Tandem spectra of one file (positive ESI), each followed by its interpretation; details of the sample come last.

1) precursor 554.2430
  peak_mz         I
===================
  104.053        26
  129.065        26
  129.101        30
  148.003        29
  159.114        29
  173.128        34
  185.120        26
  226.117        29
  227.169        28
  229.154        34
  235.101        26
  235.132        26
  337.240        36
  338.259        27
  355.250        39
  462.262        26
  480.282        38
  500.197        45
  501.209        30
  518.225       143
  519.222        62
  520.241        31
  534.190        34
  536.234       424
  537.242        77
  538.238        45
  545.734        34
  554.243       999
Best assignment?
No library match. Ranked ion formulas (unconfirmed): C30H37FN3O4S+ 0.10. Mass differences fit H2O to 536.234, 2 H2O to 518.225. Observed at 5.0 min.

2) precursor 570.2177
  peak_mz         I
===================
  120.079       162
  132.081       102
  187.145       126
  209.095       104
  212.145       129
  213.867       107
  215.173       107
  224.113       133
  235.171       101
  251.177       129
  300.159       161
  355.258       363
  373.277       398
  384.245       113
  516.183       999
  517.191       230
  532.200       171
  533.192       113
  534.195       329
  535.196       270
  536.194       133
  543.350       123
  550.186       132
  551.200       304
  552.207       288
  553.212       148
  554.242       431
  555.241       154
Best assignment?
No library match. Formula: undetermined. Mass differences fit H2O to 552.207, 2 H2O to 534.195. Low-mass fragments fit 132.081 C9H10N+. Observed at 5.8 min.

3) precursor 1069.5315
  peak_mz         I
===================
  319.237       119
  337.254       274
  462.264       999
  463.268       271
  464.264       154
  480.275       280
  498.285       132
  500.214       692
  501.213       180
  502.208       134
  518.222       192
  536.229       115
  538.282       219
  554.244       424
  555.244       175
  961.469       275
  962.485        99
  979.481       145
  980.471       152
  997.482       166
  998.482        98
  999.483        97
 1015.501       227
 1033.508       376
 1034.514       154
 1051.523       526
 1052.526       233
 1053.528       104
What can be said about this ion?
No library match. Formula: undetermined. Mass differences fit H2O to 1051.523, 2 H2O to 1033.508, 3 H2O to 1015.501. Observed at 5.6 min.

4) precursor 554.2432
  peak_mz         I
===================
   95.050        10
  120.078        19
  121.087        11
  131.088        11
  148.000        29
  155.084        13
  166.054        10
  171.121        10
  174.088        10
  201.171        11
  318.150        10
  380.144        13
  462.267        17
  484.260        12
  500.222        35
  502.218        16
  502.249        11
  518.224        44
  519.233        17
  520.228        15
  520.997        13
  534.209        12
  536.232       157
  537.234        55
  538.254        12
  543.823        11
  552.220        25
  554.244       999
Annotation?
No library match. Formula: undetermined. Mass differences fit H2O to 536.232, 2 H2O to 518.224. Observed at 5.6 min.

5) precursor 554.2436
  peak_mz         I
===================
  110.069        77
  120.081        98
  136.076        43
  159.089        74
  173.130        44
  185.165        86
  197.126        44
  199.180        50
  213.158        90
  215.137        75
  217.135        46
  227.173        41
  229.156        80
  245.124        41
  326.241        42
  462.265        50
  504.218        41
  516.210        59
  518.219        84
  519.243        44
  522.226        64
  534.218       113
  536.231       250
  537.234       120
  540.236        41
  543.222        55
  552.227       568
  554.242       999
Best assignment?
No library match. Formula: undetermined. Mass differences fit H2O to 536.231. Observed at 5.2 min.

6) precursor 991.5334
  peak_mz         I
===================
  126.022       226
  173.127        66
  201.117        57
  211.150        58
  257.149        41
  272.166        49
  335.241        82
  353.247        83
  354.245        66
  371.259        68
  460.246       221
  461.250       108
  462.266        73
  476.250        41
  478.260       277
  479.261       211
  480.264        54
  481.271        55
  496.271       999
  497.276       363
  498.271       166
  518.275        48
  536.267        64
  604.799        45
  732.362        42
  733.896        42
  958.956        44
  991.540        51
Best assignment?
Tentative composition C52H83N2O12S2+. Another ion of the same compound would help confirm this. Observed at 5.3 min.
Peaks: 126.022 = C2H8NO3S+; 173.127 = C8H17N2O2+; 257.149 = C12H21N2O4+; 460.246 = C29H34NO4+; 732.362 = C39H58NO8S2+; 991.540 = C52H83N2O12S2+ precursor

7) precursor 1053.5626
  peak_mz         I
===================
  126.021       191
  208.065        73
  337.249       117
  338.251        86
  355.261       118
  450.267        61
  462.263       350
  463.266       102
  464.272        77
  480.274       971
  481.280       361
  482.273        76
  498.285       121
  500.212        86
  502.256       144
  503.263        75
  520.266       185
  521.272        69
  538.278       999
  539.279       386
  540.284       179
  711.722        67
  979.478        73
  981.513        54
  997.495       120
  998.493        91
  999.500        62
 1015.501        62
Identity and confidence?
Composition C52H90N2NaO14S2+; not identified further. Observed at 5.0 min.
Peaks: 126.021 = C2H8NO3S+; 208.065 = C7H14NO4S+; 979.478 = C49H80NaO14S2+

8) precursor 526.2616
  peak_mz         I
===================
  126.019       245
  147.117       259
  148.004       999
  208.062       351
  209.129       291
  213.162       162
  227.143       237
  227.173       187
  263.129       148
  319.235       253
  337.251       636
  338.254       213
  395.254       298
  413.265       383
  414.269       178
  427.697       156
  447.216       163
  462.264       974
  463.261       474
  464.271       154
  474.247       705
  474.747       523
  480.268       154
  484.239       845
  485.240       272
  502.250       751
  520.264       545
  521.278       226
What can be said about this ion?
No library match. Formula: undetermined. Low-mass fragments fit 147.117 C11H15+, 126.019 C5H4NO3+. Observed at 5.7 min.

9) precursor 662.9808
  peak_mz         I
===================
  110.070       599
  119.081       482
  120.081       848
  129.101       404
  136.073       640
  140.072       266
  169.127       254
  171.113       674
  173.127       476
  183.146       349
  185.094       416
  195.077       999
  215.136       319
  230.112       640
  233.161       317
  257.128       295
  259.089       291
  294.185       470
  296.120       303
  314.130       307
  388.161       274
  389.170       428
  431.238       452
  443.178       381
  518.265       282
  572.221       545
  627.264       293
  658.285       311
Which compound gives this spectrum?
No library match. Formula: undetermined. Low-mass fragments fit 140.072 C7H10NO2+. Observed at 5.3 min.

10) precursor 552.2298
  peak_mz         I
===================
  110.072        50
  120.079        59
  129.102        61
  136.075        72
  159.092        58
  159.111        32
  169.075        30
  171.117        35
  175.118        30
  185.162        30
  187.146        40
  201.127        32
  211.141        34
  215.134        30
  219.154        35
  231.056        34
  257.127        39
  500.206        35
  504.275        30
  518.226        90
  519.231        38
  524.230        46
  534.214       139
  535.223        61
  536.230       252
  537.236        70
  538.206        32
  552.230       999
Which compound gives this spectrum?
Tentative composition C24H34N5O10+. The call may need more than this one scan. Observed at 5.3 min.
Ranked candidates for C24H33N5O10 [M+H]+: 0.29 CC(NC(=O)C(N)CC(=O)O)C(=O)NC(Cc1ccc(O)cc1)C(=O)N1CCCC1C(=O)NC(CO)C(=O)O; 0.71 none of these
Peaks: 110.072 = C5H8N3+; 136.075 = C8H10NO+; 159.092 = C10H11N2+; 169.075 = C11H9N2+; 171.117 = C13H15+; 175.118 = C6H15N4O2+; 201.127 = C14H17O+; 211.141 = C6H19N4O4+; 524.230 = C23H34N5O9+; 534.214 = C24H32N5O9+; 552.230 = C24H34N5O10+ precursor

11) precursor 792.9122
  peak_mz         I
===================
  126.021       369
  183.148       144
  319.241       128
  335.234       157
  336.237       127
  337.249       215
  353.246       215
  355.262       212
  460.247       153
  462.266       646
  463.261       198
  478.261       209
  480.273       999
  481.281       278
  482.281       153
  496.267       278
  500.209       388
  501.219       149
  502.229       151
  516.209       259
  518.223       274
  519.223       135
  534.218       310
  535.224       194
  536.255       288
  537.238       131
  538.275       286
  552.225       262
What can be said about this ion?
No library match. Formula: undetermined. Observed at 5.1 min.

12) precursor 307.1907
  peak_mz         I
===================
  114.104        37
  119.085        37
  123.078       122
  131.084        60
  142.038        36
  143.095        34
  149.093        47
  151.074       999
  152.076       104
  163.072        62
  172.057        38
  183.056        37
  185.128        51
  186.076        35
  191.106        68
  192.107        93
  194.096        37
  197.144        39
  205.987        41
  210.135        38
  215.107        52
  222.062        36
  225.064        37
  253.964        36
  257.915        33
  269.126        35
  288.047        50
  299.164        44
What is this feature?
Tentative composition C18H27O4+. Observed at 5.9 min.
Ranked candidates for C18H26O4 [M+H]+: 0.23 5'-Carboxy-gamma-chromanol, Cc1c(O)cc2c(c1C)OC(C)(CCCC(C)C(=O)O)CC2; 0.77 none of these
Peaks: 131.084 = C10H11+; 151.074 = C9H11O2+; 191.106 = C12H15O2+

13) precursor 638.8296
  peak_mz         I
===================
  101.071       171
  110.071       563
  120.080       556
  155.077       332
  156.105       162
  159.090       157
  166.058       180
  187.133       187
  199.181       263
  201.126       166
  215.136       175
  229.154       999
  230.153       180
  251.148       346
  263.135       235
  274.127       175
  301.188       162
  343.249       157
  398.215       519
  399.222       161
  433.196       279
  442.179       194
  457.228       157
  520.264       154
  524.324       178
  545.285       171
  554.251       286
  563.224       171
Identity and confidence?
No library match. Formula: undetermined. Low-mass fragments fit 101.071 C4H9N2O+. Observed at 6.0 min.

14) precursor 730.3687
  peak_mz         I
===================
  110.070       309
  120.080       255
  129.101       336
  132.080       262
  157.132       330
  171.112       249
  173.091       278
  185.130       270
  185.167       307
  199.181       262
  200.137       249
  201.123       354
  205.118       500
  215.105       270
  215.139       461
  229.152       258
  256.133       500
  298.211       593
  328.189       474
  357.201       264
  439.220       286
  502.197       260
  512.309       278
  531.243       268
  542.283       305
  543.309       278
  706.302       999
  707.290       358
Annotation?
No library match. Formula: undetermined. Observed at 5.3 min.

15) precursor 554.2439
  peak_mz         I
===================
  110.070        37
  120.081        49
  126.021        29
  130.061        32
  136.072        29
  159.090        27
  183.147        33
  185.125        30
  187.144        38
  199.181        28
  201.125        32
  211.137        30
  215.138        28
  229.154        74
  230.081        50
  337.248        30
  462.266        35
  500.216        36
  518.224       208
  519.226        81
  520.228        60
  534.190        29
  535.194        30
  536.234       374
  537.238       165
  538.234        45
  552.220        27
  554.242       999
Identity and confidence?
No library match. Ranked ion formulas (unconfirmed): C27H35F3N3O6+ 0.11. Mass differences fit H2O to 536.234, 2 H2O to 518.224. Observed at 5.0 min.

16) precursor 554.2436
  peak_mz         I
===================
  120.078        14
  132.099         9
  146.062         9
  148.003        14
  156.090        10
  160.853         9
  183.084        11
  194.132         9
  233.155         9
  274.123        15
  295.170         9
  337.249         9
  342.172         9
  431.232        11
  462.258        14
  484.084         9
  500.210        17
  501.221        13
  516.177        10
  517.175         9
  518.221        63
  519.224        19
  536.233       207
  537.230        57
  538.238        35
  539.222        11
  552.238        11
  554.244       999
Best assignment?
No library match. Formula: undetermined. Mass differences fit H2O to 536.233, 2 H2O to 518.221. Observed at 5.6 min.

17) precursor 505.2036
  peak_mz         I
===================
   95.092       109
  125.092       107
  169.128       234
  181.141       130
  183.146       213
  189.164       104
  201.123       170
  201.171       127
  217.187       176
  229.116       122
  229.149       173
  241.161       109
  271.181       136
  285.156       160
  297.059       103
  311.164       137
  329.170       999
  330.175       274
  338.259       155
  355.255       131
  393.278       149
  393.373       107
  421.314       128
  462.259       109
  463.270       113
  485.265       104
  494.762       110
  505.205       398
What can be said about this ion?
Tentative composition C24H34NaO10+. A better scan would help confirm this. Much of the strong signal is not assigned to this ion. Observed at 5.9 min.

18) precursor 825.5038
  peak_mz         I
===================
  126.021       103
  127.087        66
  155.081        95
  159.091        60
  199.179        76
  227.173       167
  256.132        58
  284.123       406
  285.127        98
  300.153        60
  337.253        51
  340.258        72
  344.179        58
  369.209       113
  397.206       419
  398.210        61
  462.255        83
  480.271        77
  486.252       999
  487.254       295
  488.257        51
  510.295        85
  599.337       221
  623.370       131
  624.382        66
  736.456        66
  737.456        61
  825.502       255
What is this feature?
Tentative composition C39H69N8O11+. Observed at 5.1 min.
Peaks: 127.087 = C6H11N2O+; 155.081 = C7H11N2O2+; 159.091 = C10H11N2+; 340.258 = C18H34N3O3+; 480.271 = C24H38N3O7+; 510.295 = C24H40N5O7+; 736.456 = C36H62N7O9+; 737.456 = C35H61N8O9+; 825.502 = C39H69N8O11+ precursor

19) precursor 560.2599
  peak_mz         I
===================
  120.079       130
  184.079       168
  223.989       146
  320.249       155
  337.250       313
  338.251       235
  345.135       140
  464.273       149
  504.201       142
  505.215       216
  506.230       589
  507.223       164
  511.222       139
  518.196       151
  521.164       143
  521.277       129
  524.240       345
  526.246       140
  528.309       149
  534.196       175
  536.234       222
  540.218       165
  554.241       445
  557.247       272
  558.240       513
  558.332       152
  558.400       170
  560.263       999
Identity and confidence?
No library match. Formula: undetermined. Mass differences fit 2 H2O to 524.240, 3 H2O to 506.230, C4H8 to 504.201. Observed at 5.9 min.

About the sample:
Sample origin: Mus musculus
MS platform: maXis
Preparation in this study: Aqueous and organic extraction fractions; LC-MS on a Bruker maXis QTOF.
Run details: extract: aqueous
Dataset: Mouse dataset
MassIVE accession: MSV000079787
